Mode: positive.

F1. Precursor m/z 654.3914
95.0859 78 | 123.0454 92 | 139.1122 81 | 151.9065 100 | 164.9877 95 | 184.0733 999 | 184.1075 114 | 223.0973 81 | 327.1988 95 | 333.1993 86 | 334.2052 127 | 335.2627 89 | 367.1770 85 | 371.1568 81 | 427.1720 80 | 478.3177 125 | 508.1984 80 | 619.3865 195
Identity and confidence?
Low-mass fragments fit 139.1122 C9H15O+, 95.0859 C7H11+. tR 6.7 min.

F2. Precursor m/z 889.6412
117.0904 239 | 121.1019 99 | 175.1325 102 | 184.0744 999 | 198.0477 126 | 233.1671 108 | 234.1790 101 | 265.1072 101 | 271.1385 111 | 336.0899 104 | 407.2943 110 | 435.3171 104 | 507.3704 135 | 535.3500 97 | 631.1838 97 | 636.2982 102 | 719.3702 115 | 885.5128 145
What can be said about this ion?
Low-mass fragments fit 121.1019 C9H13+. tR 7.1 min.

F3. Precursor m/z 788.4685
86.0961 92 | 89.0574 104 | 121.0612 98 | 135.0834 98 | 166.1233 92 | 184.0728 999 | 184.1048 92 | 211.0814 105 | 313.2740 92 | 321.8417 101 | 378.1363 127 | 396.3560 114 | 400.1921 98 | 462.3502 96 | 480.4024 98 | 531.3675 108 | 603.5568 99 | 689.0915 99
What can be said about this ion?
Low-mass fragments fit 166.1233 C10H16NO+, 86.0961 C5H12N+. tR 7.6 min.

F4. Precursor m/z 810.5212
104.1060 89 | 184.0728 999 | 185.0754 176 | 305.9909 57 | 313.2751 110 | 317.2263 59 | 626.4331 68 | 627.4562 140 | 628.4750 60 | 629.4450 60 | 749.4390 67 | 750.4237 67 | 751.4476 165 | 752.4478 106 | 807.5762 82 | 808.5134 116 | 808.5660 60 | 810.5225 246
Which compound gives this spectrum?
Precursor loses C3H9N to 751.4476. Low-mass fragments fit 104.1060 C5H14NO+. tR 8.6 min.

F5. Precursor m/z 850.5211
96.0908 71 | 184.0731 999 | 185.0732 151 | 313.2628 88 | 379.2828 105 (C23H39O4+) | 483.0034 72 | 497.2857 76 (C23H46O9P+) | 519.2595 330 | 520.2682 142 (C24H43NO9P+) | 535.2352 68 | 662.6068 71 | 667.4520 75 | 669.4729 89 | 793.4614 152 (C43H70O11P+ (loss of C3H7N)) | 794.4704 165 (C43H71O11P+•) | 795.4731 89 | 847.5521 93 | 850.5197 119 (precursor)
What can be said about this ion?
Best ion formula, uncertain: C46H77NO11P+. Class: Glycerophospholipids. Estimated probability 0.84. tR 8.7 min.

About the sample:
Sample origin: Mus musculus
MS platform: maXis
Preparation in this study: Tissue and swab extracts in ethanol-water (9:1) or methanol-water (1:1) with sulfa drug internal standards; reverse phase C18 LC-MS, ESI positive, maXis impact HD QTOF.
Run details: extract: ethanol-water (9:1); sex: female; genotype: specific pathogen free; health: healthy; method: extraction ethanol-water (9:1); C18 positive ESI
Data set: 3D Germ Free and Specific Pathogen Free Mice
